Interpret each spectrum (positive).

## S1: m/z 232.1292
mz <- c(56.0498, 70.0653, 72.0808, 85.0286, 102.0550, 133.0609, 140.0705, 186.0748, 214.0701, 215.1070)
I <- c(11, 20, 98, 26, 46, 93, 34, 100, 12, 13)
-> Likely formula C9H17N3O4 ([M+H]+, ion C9H18N3O4+). Likely class: Carboxylic acids and derivatives. tR 0.9 min. Energy setting: 32.
Chance of each structure for C9H17N3O4 [M+H]+: H-Val-Asn-OH, CC(C)C(N)C(=O)NC(CC(N)=O)C(=O)O 28% | none of these 72%
Assigned peaks: 56.0498 C3H6N+ | 70.0653 C4H8N+ | 72.0808 C4H10N+ | 85.0286 C4H5O2+ | 102.0550 C4H8NO2+ | 133.0609 C4H9N2O3+ (loss of C5H9NO) | 140.0705 C7H10NO2+ (loss of C2H8N2O2)

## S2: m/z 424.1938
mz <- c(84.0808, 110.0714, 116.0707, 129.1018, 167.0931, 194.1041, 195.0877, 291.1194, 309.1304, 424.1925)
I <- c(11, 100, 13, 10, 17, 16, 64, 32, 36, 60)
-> Best ion formula, uncertain: C17H26N7O6+. tR 0.9 min. Energy setting: 32.
Chance of each structure for C17H25N7O6 [M+H]+: NC(=O)CC(NC(=O)CNC(=O)C(N)Cc1cnc[nH]1)C(=O)N1CCCC1C(=O)O (in silico) 11% | NCC(=O)NC(Cc1cnc[nH]1)C(=O)NC(CC(N)=O)C(=O)N1CCCC1C(=O)O (in silico) 3% | none of these 86%
Assigned peaks: 84.0808 C5H10N+ | 110.0714 C5H8N3+ | 116.0707 C5H10NO2+ | 129.1018 C6H13N2O+ | 167.0931 C7H11N4O+ | 194.1041 C8H12N5O+ | 195.0877 C8H11N4O2+ | 291.1194 C12H15N6O3+ | 309.1304 C12H17N6O4+ | 424.1925 C17H26N7O6+ precursor

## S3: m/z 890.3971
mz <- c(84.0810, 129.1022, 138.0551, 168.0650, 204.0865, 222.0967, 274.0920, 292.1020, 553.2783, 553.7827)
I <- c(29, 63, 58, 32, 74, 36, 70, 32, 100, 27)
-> Fragments with one fitting formula: 138.0551 C7H8NO2+, 129.1022 C6H13N2O+, 84.0810 C5H10N+. No formula scored well. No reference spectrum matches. tR 0.9 min. Energy setting: 32.

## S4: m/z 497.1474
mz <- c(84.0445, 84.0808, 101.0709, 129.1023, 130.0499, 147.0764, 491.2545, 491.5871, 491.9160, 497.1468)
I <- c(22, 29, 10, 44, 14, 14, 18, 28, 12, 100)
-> Fragments with one fitting formula: 147.0764 C5H11N2O3+, 130.0499 C5H8NO3+, 129.1023 C6H13N2O+, 101.0709 C4H9N2O+, 84.0808 C5H10N+, 84.0445 C4H6NO+. No formula scored well. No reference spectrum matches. The spectrum may be mixed. tR 0.9 min. Energy setting: 32.

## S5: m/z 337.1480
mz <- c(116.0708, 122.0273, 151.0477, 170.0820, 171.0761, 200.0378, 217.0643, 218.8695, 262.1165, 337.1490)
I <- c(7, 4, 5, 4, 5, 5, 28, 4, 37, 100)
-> Losses from the precursor: C2H5NO2 to 262.1165. Fragments with one fitting formula: 171.0761 C7H11N2O3+, 116.0708 C5H10NO2+. No formula scored well. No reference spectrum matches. tR 0.9 min. Energy setting: 32.

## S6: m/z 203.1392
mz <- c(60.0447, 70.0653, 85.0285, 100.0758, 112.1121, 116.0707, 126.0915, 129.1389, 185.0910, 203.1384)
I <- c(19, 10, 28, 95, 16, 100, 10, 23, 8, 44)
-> Composition C9H19N2O3+; not identified further. This scan alone may not settle the call. The spectrum may be mixed. tR 1.0 min. Energy setting: 32.
Assigned peaks: 60.0447 C2H6NO+ | 70.0653 C4H8N+ | 85.0285 C4H5O2+ | 100.0758 C5H10NO+ | 112.1121 C7H14N+ (loss of C2H5NO3) | 116.0707 C5H10NO2+ (loss of C4H9NO) | 126.0915 C7H12NO+ (loss of C2H7NO2) | 129.1389 C7H17N2+ (loss of C2H2O3) | 203.1384 C9H19N2O3+ precursor

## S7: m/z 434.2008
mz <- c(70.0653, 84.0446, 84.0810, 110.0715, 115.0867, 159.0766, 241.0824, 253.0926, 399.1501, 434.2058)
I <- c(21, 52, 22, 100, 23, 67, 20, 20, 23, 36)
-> Fragments with one fitting formula: 159.0766 C6H11N2O3+, 115.0867 C5H11N2O+, 110.0715 C5H8N3+, 84.0810 C5H10N+, 84.0446 C4H6NO+, 70.0653 C4H8N+. No formula scored well. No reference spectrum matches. tR 1.0 min. Energy setting: 32.

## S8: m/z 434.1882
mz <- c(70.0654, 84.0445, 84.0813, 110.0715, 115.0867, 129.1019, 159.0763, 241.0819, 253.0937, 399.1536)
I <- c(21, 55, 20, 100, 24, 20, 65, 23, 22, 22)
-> Fragments with one fitting formula: 159.0763 C6H11N2O3+, 115.0867 C5H11N2O+, 110.0715 C5H8N3+, 84.0813 C5H10N+, 84.0445 C4H6NO+, 70.0654 C4H8N+. No formula scored well. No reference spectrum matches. The spectrum may be mixed. tR 1.0 min. Energy setting: 32.

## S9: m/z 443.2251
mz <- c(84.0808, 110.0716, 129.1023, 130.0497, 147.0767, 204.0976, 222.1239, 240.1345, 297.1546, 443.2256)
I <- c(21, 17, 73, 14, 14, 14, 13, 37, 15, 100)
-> Best ion formula, uncertain: C18H31N6O7+. tR 1.0 min. Energy setting: 32.
Chance of each structure for C18H30N6O7 [M+H]+: NCCCCC(NC(=O)C1CCC(=O)N1)C(=O)NCC(=O)NC(CCC(=O)O)C(N)=O (in silico) 11% | none of these 89%
Assigned peaks: 84.0808 C5H10N+ | 110.0716 C5H8N3+ | 129.1023 C6H13N2O+ | 130.0497 C5H8NO3+ | 147.0767 C5H11N2O3+ | 204.0976 C7H14N3O4+ | 222.1239 C11H16N3O2+ | 240.1345 C11H18N3O3+ | 443.2256 C18H31N6O7+ precursor

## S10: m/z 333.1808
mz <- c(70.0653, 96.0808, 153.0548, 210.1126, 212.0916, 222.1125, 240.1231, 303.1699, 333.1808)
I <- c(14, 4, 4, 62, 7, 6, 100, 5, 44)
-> Composition C18H25N2O4+; not identified further. This scan alone may not settle the call. tR 1.0 min. Energy setting: 32.
Assigned peaks: 70.0653 C4H8N+ | 96.0808 C6H10N+ | 153.0548 C8H9O3+ | 210.1126 C11H16NO3+ | 212.0916 C10H14NO4+ | 222.1125 C12H16NO3+ | 240.1231 C12H18NO4+ (loss of C6H7N) | 303.1699 C17H23N2O3+ (loss of CH2O) | 333.1808 C18H25N2O4+ precursor

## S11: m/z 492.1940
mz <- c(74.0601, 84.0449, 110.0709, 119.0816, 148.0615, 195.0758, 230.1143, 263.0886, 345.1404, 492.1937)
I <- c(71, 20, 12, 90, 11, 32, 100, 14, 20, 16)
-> Best ion formula, uncertain: C18H30N5O11+. tR 1.0 min. Energy setting: 32.
Assigned peaks: 74.0601 C3H8NO+ | 84.0449 C4H6NO+ | 110.0709 C5H8N3+ | 119.0816 C4H11N2O2+ | 195.0758 C9H11N2O3+ | 230.1143 C9H16N3O4+ | 263.0886 C9H15N2O7+ | 492.1937 C18H30N5O11+ precursor

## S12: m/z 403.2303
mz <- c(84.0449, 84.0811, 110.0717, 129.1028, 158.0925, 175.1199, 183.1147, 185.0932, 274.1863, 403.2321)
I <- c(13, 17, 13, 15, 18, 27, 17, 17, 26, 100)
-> Best ion formula, uncertain: C16H31N6O6+. tR 1.1 min. Energy setting: 32.
Chance of each structure for C16H30N6O6 [M+H]+: glutamylvalylarginine, CC(C)C(NC(=O)C(N)CCC(=O)O)C(=O)NC(CCCN=C(N)N)C(=O)O 21% | Asp-Ile-Arg, CCC(C)C(NC(=O)C(N)CC(=O)O)C(=O)NC(CCCN=C(N)N)C(=O)O 7% | Val-Glu-Arg, CC(C)C(N)C(=O)NC(CCC(=O)O)C(=O)NC(CCCN=C(N)N)C(=O)O 7% | none of these 65%
Assigned peaks: 84.0449 C4H6NO+ | 84.0811 C5H10N+ | 110.0717 C5H8N3+ | 129.1028 C6H13N2O+ | 158.0925 C6H12N3O2+ | 175.1199 C6H15N4O2+ | 185.0932 C8H13N2O3+ | 403.2321 C16H31N6O6+ precursor

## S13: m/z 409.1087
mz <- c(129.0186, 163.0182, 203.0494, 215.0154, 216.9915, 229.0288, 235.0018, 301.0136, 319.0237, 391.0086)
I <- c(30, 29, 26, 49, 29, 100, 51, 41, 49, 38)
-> Fragments with one fitting formula: 129.0186 C5H5O4+. No formula scored well. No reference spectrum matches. The spectrum may be mixed. tR 1.2 min. Energy setting: 32.

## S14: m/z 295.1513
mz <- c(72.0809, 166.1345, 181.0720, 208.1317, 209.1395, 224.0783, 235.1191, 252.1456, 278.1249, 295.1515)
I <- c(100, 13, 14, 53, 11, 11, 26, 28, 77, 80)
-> Best ion formula, uncertain: C12H19N6O3+. This ion alone may not settle the call. tR 1.2 min. Energy setting: 32.
Assigned peaks: 72.0809 C4H10N+ | 166.1345 C9H16N3+ | 181.0720 C7H9N4O2+ | 208.1317 C10H16N4O+• | 209.1395 C10H17N4O+ (loss of C2H2N2O2) | 224.0783 C8H10N5O3+ (loss of C4H9N) | 235.1191 C11H15N4O2+ (loss of CH4N2O) | 252.1456 C11H18N5O2+ (loss of HNCO) | 278.1249 C12H16N5O3+ (loss of NH3) | 295.1515 C12H19N6O3+ precursor

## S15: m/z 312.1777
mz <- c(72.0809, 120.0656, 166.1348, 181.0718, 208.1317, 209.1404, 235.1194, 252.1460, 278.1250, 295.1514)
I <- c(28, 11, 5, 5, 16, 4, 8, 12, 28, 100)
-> Best ion formula, uncertain: C12H22N7O3+. tR 1.2 min. Energy setting: 32.
Assigned peaks: 72.0809 C4H10N+ | 120.0656 C4H10NO3+ | 166.1348 C9H16N3+ | 181.0718 C7H9N4O2+ | 208.1317 C10H16N4O+• | 209.1404 C10H17N4O+ | 235.1194 C11H15N4O2+ (loss of CH7N3O) | 252.1460 C11H18N5O2+ (loss of CH4N2O) | 295.1514 C12H19N6O3+ (loss of NH3)

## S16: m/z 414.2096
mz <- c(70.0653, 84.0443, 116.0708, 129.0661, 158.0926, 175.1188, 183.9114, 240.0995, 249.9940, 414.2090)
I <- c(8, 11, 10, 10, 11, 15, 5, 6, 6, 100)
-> Tentatively NC(=O)CCC(NC(=O)C1CCC(=O)N1)C(=O)NC(CCCN=C(N)N)C(=O)O or a related isomer (C16H27N7O6, [M+H]+). tR 1.3 min. Energy setting: 32.
Chance of each structure for C16H27N7O6 [M+H]+: NC(=O)CCC(NC(=O)C1CCC(=O)N1)C(=O)NC(CCCN=C(N)N)C(=O)O 67% | none of these 33%
Assigned peaks: 70.0653 C4H8N+ | 84.0443 C4H6NO+ | 116.0708 C5H10NO2+ | 129.0661 C5H9N2O2+ | 158.0926 C6H12N3O2+ | 175.1188 C6H15N4O2+ | 414.2090 C16H28N7O6+ precursor

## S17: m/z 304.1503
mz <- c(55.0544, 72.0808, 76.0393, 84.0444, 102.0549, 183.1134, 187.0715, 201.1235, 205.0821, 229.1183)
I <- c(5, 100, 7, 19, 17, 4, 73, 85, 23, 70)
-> Tentatively Val-Glu-Gly, CC(C)C(N)C(=O)NC(CCC(=O)O)C(=O)NCC(=O)O or a related isomer (C12H21N3O6, [M+H]+). Likely class: Polypeptides. tR 1.4 min. Energy setting: 32.
Chance of each structure for C12H21N3O6 [M+H]+: Val-Glu-Gly, CC(C)C(N)C(=O)NC(CCC(=O)O)C(=O)NCC(=O)O 68% | none of these 32%
Assigned peaks: 55.0544 C4H7+ | 72.0808 C4H10N+ | 76.0393 C2H6NO2+ | 84.0444 C4H6NO+ | 102.0549 C4H8NO2+ | 183.1134 C9H15N2O2+ | 187.0715 C7H11N2O4+ | 201.1235 C9H17N2O3+ | 205.0821 C7H13N2O5+ (loss of C5H9NO) | 229.1183 C10H17N2O4+ (loss of C2H5NO2)

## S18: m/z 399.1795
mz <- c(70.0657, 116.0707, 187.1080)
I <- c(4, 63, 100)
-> Fragments with one fitting formula: 116.0707 C5H10NO2+. Tentative formulas, best first: C17H28N4O5P+ 0.14. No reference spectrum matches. tR 1.4 min. Energy setting: 32.

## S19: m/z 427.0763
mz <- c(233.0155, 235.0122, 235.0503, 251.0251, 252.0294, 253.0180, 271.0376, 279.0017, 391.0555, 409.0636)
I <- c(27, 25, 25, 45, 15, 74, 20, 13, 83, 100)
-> Losses from the precursor: 2 H2O to 391.0555. No formula scored well. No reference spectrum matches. tR 1.4 min. Energy setting: 32.

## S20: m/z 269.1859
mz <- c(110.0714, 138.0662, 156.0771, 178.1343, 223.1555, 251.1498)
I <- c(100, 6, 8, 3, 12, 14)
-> No formula scored well. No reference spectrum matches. The spectrum may be mixed. tR 1.4 min. Energy setting: 32.

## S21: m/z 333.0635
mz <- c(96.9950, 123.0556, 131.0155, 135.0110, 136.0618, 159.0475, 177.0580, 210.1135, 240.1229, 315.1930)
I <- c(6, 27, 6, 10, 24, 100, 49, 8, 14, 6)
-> Fragments with one fitting formula: 123.0556 C6H7N2O+. No formula scored well. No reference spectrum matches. tR 1.4 min. Energy setting: 32.

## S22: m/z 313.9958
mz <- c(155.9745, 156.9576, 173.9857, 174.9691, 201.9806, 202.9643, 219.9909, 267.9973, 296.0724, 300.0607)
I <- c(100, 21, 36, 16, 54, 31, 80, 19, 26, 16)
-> No formula scored well. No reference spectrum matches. tR 1.5 min. Energy setting: 32.

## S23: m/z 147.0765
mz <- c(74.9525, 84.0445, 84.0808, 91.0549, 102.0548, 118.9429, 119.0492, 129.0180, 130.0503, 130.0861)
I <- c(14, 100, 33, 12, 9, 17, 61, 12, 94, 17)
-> Likely Glutamine, NC(=O)CCC(N)C(=O)O (C5H10N2O3, [M+H]+). Likely class: Carboxylic acids and derivatives. This scan alone may not settle the call. tR 1.5 min. Energy setting: 32.
Chance of each structure for C5H10N2O3 [M+H]+: Glutamine, NC(=O)CCC(N)C(=O)O 88% | none of these 12%
Assigned peaks: 84.0445 C4H6NO+ (loss of CH5NO2) | 102.0548 C4H8NO2+ (loss of CH3NO) | 130.0503 C5H8NO3+ (loss of NH3)

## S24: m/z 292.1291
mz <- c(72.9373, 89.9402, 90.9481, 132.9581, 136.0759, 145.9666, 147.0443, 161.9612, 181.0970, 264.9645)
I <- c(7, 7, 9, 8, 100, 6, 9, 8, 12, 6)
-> Best ion formula, uncertain: C14H18N3O4+. The spectrum may be mixed. tR 1.5 min. Energy setting: 32.
Assigned peaks: 136.0759 C8H10NO+ | 147.0443 C9H7O2+ | 181.0970 C9H13N2O2+

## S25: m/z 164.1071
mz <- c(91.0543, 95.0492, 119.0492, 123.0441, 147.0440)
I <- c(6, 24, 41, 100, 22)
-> Best ion formula, uncertain: C10H14NO+. Some main peaks are unassigned, so the spectrum may be mixed. tR 1.6 min. Energy setting: 32.

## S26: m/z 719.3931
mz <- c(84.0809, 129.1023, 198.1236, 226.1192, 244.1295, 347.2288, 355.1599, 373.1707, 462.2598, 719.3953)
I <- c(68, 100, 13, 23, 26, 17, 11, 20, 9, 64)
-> Fragments with one fitting formula: 129.1023 C6H13N2O+, 84.0809 C5H10N+. No formula scored well. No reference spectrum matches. tR 1.6 min. Energy setting: 32.

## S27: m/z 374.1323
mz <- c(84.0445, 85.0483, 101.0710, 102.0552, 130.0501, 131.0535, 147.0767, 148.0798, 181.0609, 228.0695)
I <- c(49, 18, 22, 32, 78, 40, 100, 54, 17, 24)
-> Fragments with one fitting formula: 147.0767 C5H11N2O3+, 130.0501 C5H8NO3+, 102.0552 C4H8NO2+, 101.0710 C4H9N2O+, 84.0445 C4H6NO+. No formula scored well. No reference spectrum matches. The spectrum may be mixed. tR 1.6 min. Energy setting: 32.

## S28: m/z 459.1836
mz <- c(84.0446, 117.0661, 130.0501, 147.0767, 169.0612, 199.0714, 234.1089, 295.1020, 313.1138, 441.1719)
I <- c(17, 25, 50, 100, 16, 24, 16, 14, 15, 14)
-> Best ion formula, uncertain: C17H27N6O9+. tR 1.7 min. Energy setting: 32.
Assigned peaks: 84.0446 C4H6NO+ | 117.0661 C4H9N2O2+ | 130.0501 C5H8NO3+ | 147.0767 C5H11N2O3+ | 169.0612 C7H9N2O3+ | 199.0714 C8H11N2O4+ | 234.1089 C8H16N3O5+ | 295.1020 C11H19O9+ | 313.1138 C12H17N4O6+ | 441.1719 C17H25N6O8+ (loss of H2O)

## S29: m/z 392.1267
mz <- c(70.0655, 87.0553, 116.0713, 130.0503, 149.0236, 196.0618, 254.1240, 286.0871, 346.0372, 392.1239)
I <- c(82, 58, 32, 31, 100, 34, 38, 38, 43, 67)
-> Fragments with one fitting formula: 130.0503 C5H8NO3+, 116.0713 C5H10NO2+, 87.0553 C3H7N2O+, 70.0655 C4H8N+. No formula scored well. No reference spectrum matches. tR 1.7 min. Energy setting: 32.

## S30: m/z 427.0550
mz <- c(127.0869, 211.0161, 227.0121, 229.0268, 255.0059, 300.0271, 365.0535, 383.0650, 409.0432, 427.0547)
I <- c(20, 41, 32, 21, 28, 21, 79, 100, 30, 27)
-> Losses from the precursor: CO2 to 383.0650. Fragments with one fitting formula: 127.0869 C6H11N2O+. Tentative formulas, best first: C18H20ClN2O4S2+ 0.41. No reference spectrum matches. tR 1.7 min. Energy setting: 32.

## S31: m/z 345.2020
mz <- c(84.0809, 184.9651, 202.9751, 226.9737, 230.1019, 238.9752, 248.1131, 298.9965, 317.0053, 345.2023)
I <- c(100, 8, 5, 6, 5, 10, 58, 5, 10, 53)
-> Fragments with one fitting formula: 84.0809 C5H10N+. Tentative formulas, best first: C16H29N2O6+ 0.45. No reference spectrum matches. tR 1.7 min. Energy setting: 32.

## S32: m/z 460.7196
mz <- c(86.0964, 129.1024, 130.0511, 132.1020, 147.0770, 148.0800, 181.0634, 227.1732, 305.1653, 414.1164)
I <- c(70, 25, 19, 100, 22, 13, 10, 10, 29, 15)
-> Fragments with one fitting formula: 147.0770 C5H11N2O3+, 132.1020 C6H14NO2+, 129.1024 C6H13N2O+, 86.0964 C5H12N+. No formula scored well. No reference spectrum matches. tR 1.7 min. Energy setting: 32.

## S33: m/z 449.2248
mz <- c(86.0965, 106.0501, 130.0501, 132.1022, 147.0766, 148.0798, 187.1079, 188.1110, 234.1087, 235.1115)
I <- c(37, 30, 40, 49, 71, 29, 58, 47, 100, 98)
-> Best ion formula, uncertain: C18H33N4O9+. This spectrum alone may not be enough to confirm it. The spectrum may be mixed. tR 1.8 min. Energy setting: 32.
Assigned peaks: 86.0965 C5H12N+ | 106.0501 C3H8NO3+ | 130.0501 C5H8NO3+ | 132.1022 C6H14NO2+ | 147.0766 C5H11N2O3+ | 187.1079 C8H15N2O3+ | 234.1087 C8H16N3O5+

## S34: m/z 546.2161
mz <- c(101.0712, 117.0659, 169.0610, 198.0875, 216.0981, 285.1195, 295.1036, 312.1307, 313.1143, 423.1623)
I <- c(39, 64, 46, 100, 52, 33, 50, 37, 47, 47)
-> Fragments with one fitting formula: 169.0610 C7H9N2O3+, 117.0659 C4H9N2O2+, 101.0712 C4H9N2O+. No formula scored well. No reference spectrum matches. tR 1.9 min. Energy setting: 32.

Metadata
Organism: Homo sapiens
Mass spectrometer: Thermo Q Exactive HF-X Orbitrap
Study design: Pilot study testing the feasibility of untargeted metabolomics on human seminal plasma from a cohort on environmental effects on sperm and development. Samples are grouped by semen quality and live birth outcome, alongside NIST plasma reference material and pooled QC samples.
Clinical group: low semen quality
Birth outcome: Live birth
Material: seminal plasma
This injection: seminal quality: LSQ
Study: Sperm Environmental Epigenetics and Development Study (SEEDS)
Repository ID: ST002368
